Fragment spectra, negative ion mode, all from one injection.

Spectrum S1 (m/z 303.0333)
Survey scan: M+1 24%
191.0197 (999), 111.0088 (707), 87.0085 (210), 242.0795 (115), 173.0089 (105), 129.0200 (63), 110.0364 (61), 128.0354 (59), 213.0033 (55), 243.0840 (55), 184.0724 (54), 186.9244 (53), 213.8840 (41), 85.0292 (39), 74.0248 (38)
Small ions: 128.0354 C5H6NO3-, 111.0088 C5H3O3-, 110.0364 C4H4N3O-, 87.0085 C3H3O3-. Retention time: 0.9 min. Energy setting: 30.

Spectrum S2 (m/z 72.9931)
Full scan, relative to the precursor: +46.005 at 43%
72.9931 (999, C2HO3- (precursor)), 44.9982 (217, CHO2- (CO lost)), 40.1212 (23), 59.4376 (21)
C2HO3-; most likely C2H2O3 as [M-H]-. No structure assigned. A better scan would help confirm this. Retention time: 0.9 min. Energy setting: 30.
Structure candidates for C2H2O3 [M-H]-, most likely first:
  glyoxylate, O=CC(=O)O: 37%
  not listed: 63%

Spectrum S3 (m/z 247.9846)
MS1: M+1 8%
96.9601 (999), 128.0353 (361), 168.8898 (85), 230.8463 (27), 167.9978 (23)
Reads as inorganic or metal-containing ion. Retention time: 0.9 min. Energy setting: 30.

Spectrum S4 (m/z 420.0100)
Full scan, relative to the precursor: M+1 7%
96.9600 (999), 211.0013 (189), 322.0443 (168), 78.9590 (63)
Ranked ion formulas (unconfirmed): C14H15ClN3O6S2-, score 0.50. If C14H15ClN3O6S2-: assigned ions: 96.9600 HO4S-, 78.9590 CClO2-. Retention time: 0.9 min. Energy setting: 30.

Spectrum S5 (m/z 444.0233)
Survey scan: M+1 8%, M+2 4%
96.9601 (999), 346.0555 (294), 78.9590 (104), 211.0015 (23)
Reads as inorganic or metal-containing ion. Retention time: 0.9 min. Energy setting: 30.

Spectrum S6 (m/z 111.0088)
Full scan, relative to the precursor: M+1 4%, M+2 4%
111.0087 (999, C5H3O3- (precursor)), 67.0189 (524, C4H3O- (CO2 lost)), 41.0032 (19), 41.9985 (16)
[M-H]- of C5H4O3; best candidate, uncertain: 2-Furoic acid, O=C(O)c1ccco1. Retention time: 0.9 min. Energy setting: 30.
Structure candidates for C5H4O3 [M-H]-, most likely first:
  2-Furoic acid, O=C(O)c1ccco1: 51%
  4-hydroxycyclopent-4-ene-1,3-dione, O=C1C=C(O)C(=O)C1: 9%
  3-Furoic acid, O=C(O)c1ccoc1: 7%
  4-hydroxy-5-methylidenefuran-2-one, C=C1OC(=O)C=C1O: 6%
  not listed: 27%

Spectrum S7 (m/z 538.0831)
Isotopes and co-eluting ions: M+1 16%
191.0196 (999, C6H7O7-), 111.0087 (460, C5H3O3-), 211.0013 (215, C5H8O7P-), 346.0553 (156), 173.0092 (65, C6H5O6-), 87.0087 (53, C3H3O3-), 78.9590 (53, O3P-), 129.0195 (40, C5H5O4-), 85.0294 (26)
C16H21N5O14P-; most likely C16H22N5O14P as [M-H]-. No structure assigned. Likely class: Purine nucleotides. Retention time: 0.9 min. Energy setting: 30.
Structure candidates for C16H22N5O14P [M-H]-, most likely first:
  Nc1ncnc2c1ncn2C1OC(COP(=O)(O)OC(=O)C(O)C(O)C(O)C(O)C(=O)O)C(O)C1O (in silico): 6%
  Nc1ncnc2c1ncn2C1OC(COP(=O)(O)OC(C(=O)O)C(O)C(O)C(O)C(=O)O)C(O)C1O (in silico): 6%
  not listed: 88%

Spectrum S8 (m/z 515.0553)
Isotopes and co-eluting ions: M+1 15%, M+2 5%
211.0011 (999, C5H8O7P-), 191.0197 (533, C6H7O7-), 323.0285 (390, C9H12N2O9P-), 111.0089 (226, C5H3O3-), 78.9590 (63, O3P-), 111.0195 (42, C4H3N2O2-), 87.0088 (31), 173.0090 (31), 96.9697 (25)
Best ion formula, uncertain: C15H20N2O16P-. Likely class: Pyrimidine nucleotides. Retention time: 0.9 min. Energy setting: 30.

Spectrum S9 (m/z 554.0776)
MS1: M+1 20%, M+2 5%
191.0197 (999, C6H7O7-), 362.0504 (826), 211.0013 (591, C5H8O7P-), 111.0088 (395, C5H3O3-), 78.9590 (317, O3P-), 173.0092 (59, C6H5O6-), 87.0088 (49, C3H3O3-), 96.9696 (31), 129.0194 (30), 150.0421 (28), 85.0295 (23)
Best ion formula, uncertain: C16H21N5O15P-. This ion alone may not settle the call. Retention time: 0.9 min. Energy setting: 30.

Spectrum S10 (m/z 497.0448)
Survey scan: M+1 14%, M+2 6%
191.0197 (999, C6H7O7-), 111.0088 (544, C5H3O3-), 87.0087 (101, C3H3O3-), 173.0091 (55, C6H5O6-), 85.0297 (46, C4H5O2-), 129.0194 (41, C5H5O4-), 130.9992 (20)
C15H18N2O15P-; most likely C15H21N2O16P as [M-H-H2O]-. No structure assigned. This ion alone may not settle the call. Retention time: 0.9 min. Energy setting: 30.

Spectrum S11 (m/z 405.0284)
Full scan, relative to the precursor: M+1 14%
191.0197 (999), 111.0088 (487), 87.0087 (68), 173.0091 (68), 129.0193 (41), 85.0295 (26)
Ranked ion formulas (unconfirmed): C18H13O9S-, score 0.89. If right, neutral C18H14O9S, [M-H]-. If C18H13O9S-: peaks explained: 191.0197 C6H7O7-, 173.0091 C6H5O6-, 129.0193 C5H5O4-, 111.0088 C5H3O3-, 87.0087 C3H3O3-. Retention time: 0.9 min. Energy setting: 30.

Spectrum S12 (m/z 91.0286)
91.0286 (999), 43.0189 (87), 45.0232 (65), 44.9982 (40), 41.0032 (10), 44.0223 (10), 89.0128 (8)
Neutral losses: CH2O2 to 45.0232. Small ions: 43.0189 C2H3O-. Retention time: 0.9 min. Energy setting: 30.

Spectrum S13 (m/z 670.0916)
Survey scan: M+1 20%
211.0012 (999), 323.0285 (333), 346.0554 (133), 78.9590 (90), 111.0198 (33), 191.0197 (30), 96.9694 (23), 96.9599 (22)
No confident match or formula. Retention time: 0.9 min. Energy setting: 30.

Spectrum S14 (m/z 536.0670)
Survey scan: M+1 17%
191.0197 (999, C6H7O7-), 111.0087 (524, C5H3O3-), 87.0087 (76, C3H3O3-), 173.0093 (64, C6H5O6-), 85.0295 (42, C4H5O2-), 129.0190 (41, C5H5O4-), 211.0016 (25), 96.9599 (21)
C16H19N5O14P-; most likely C16H20N5O14P as [M-H]-. No structure assigned. Retention time: 1.0 min. Energy setting: 30.
Structure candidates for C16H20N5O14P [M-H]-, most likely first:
  Nc1nc2c(ncn2C2OC(COP(=O)(O)OC(=O)CC(O)(CC(=O)O)C(=O)O)C(O)C2O)c(=O)[nH]1 (in silico): 16%
  not listed: 84%

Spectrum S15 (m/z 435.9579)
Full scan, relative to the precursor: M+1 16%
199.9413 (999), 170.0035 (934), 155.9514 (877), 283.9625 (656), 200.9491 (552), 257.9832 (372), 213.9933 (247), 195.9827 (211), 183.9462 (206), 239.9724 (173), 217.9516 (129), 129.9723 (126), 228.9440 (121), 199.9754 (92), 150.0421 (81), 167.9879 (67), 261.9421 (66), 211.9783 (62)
Reads as inorganic or metal-containing ion. Retention time: 1.0 min. Energy setting: 30.

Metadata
Sample origin: Lacticaseibacillus casei
Mass spectrometer: Thermo Orbitrap Exploris 120
Method: negative ion mode, reversed phase
Dose: 1.5 mM
Material: bacterial cells
Time: 2 hours
Genotype: wild type
Medium: MRS
Treatment: hydrogen peroxide oxidative stress
Data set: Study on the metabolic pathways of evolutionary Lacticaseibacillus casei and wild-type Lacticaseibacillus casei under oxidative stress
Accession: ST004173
